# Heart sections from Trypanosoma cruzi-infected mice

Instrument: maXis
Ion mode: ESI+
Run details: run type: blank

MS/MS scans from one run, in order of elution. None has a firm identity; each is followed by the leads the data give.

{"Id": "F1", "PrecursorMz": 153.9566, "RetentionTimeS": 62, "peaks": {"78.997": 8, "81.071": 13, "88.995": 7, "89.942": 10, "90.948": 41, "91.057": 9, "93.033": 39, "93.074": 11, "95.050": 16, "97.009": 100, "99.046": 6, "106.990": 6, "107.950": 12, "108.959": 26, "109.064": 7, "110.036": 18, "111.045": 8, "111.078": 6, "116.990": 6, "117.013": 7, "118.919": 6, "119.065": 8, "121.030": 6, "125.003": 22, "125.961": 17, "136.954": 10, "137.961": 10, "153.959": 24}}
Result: Mass differences fit CO to 125.961.

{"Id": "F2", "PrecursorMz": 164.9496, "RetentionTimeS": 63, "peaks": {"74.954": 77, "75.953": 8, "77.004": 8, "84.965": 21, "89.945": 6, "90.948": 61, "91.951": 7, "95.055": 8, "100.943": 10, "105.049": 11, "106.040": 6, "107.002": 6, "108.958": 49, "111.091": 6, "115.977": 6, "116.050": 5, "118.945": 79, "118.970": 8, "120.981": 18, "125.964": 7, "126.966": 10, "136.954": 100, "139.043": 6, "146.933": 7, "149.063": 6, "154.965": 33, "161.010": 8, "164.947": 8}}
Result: Likely inorganic or metal-containing ion. Confidence 0.80.

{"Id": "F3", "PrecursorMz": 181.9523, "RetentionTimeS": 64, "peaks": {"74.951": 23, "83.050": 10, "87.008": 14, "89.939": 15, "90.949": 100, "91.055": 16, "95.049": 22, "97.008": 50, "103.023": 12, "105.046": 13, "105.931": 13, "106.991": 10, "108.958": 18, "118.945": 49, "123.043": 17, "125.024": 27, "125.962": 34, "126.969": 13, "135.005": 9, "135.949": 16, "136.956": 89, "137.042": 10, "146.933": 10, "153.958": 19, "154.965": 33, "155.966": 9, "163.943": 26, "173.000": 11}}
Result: Likely inorganic or metal-containing ion. A better scan would help confirm this. Confidence 0.78.

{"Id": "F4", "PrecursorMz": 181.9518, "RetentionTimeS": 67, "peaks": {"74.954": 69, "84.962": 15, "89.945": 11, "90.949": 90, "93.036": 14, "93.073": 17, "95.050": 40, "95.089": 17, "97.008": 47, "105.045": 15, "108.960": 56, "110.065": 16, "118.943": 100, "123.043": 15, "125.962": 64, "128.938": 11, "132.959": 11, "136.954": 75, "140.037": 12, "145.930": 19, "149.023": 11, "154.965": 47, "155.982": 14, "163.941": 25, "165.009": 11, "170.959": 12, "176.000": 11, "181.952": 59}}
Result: Likely inorganic or metal-containing ion. A better scan would help confirm this. Confidence 0.78.

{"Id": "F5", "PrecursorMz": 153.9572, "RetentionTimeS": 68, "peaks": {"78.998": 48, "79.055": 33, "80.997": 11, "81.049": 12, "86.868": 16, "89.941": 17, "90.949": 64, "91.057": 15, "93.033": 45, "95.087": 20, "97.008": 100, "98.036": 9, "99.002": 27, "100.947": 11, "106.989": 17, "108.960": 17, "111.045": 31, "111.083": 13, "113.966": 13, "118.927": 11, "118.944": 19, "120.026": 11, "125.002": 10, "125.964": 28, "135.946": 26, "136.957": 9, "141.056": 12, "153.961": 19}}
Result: Mass differences fit H2O to 135.946, CH2O2 + H2O to 89.941.

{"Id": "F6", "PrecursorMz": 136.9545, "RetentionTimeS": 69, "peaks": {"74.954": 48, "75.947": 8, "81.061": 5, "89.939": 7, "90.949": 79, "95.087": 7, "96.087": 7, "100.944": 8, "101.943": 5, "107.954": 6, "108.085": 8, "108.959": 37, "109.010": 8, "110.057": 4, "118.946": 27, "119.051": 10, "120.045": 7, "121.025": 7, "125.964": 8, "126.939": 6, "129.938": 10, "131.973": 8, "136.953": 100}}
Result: Likely inorganic or metal-containing ion. Confidence 0.80.

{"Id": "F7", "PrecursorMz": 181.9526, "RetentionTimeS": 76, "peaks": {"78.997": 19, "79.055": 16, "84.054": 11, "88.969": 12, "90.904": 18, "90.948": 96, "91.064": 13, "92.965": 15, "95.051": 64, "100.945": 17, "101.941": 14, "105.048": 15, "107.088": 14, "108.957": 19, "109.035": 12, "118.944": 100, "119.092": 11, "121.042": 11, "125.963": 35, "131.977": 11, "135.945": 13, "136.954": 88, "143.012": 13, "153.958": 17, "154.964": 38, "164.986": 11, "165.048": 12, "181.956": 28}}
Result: Likely inorganic or metal-containing ion. A better scan would help confirm this. Confidence 0.78.

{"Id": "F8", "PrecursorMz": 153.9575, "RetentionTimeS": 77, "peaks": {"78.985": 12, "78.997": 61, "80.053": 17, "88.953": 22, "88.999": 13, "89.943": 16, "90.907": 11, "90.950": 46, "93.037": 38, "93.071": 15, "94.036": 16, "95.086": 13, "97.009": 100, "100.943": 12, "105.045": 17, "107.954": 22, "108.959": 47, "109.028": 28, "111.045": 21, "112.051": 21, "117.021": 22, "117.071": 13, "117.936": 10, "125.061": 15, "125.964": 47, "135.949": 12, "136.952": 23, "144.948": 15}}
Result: Mass differences fit CO to 125.964, 2 H2O to 117.936.

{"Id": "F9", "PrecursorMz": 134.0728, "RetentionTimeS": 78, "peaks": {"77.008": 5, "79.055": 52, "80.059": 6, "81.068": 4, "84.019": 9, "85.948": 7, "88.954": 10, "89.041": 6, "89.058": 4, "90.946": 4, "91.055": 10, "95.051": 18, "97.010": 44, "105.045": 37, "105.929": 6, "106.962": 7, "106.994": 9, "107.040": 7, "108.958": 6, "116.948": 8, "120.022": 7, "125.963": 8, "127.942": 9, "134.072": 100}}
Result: Best ion formula, uncertain: C7H8N3+. A better scan would help confirm this.

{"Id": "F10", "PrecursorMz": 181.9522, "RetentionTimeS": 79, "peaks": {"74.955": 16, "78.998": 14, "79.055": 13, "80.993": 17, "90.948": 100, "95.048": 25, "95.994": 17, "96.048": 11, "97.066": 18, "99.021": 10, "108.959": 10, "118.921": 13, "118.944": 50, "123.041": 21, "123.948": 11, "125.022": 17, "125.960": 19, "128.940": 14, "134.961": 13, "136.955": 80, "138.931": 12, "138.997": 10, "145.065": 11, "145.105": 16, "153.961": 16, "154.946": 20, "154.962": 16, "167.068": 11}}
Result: Likely inorganic or metal-containing ion. A better scan would help confirm this. Confidence 0.78.

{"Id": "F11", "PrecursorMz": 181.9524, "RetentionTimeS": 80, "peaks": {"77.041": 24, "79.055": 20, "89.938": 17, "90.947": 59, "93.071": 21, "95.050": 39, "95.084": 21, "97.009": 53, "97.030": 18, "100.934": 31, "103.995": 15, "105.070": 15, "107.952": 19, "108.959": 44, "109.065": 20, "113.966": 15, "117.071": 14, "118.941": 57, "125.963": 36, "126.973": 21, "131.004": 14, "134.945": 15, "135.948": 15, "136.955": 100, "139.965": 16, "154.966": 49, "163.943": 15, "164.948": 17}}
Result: Likely inorganic or metal-containing ion. A better scan would help confirm this. Confidence 0.78.

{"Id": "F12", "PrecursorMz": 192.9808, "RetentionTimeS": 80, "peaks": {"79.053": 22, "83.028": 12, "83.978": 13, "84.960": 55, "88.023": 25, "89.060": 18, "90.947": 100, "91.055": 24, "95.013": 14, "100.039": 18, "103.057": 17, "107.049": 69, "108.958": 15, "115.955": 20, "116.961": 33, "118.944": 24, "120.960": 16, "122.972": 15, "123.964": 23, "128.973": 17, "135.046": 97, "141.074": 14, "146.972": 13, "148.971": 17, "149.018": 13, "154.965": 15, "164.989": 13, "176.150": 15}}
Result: Likely inorganic or metal-containing ion. A better scan would help confirm this. Confidence 0.77.

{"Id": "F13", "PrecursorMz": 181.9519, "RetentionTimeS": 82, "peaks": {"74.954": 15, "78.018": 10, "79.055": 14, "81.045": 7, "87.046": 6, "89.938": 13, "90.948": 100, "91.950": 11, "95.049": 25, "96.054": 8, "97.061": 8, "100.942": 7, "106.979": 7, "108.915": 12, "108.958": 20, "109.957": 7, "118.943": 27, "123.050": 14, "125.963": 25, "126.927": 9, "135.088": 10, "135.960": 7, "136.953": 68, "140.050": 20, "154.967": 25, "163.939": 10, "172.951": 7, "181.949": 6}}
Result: Likely inorganic or metal-containing ion. A better scan would help confirm this. Confidence 0.78.

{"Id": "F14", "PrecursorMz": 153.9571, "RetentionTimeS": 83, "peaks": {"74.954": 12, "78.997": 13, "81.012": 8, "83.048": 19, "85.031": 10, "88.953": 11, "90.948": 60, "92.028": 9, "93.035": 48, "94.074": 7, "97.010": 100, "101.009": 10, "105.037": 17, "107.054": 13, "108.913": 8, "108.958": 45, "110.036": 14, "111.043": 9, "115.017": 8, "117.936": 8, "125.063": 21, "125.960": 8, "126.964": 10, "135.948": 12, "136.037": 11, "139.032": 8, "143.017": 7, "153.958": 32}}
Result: Mass differences fit H2O to 135.948.

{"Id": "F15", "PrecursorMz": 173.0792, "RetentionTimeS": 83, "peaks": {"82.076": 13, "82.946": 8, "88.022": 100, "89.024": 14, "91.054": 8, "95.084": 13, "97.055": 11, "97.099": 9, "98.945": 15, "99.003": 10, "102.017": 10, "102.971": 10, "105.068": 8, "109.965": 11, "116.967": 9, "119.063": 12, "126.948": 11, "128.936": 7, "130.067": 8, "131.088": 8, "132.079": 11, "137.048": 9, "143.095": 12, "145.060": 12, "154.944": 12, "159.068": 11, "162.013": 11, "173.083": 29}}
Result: By mass alone: 102.017 C3H4NO3+.

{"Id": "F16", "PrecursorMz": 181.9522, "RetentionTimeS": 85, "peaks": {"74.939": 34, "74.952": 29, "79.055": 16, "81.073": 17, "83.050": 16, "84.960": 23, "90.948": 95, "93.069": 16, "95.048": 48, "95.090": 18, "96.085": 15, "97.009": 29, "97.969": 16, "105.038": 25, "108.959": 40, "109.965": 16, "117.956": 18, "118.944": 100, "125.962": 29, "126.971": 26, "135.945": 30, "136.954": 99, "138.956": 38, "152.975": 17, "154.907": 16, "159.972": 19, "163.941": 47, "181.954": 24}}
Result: Likely inorganic or metal-containing ion. A better scan would help confirm this. Confidence 0.78.

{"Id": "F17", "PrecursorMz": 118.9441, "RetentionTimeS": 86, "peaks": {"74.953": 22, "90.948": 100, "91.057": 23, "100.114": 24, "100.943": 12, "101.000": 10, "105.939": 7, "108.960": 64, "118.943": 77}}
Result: Likely inorganic or metal-containing ion. Confidence 0.80.

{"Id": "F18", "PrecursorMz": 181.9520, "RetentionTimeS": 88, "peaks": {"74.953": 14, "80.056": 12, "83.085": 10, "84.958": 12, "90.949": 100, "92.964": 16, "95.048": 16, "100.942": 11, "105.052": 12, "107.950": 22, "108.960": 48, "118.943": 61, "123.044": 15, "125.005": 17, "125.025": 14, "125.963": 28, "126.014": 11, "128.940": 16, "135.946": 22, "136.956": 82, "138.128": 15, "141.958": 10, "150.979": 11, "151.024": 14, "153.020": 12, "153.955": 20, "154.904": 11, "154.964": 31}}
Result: Likely inorganic or metal-containing ion. A better scan would help confirm this. Confidence 0.78.

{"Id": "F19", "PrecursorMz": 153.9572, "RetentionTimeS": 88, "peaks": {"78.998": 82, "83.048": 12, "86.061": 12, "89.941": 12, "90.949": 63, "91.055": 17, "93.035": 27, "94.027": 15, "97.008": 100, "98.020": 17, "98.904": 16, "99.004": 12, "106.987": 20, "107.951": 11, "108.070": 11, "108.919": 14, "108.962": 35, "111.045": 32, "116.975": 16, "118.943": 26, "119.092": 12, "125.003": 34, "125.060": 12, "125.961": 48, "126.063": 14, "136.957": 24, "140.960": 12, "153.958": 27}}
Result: Mass differences fit CH2O2 to 107.951, CH2O2 + H2O to 89.941.
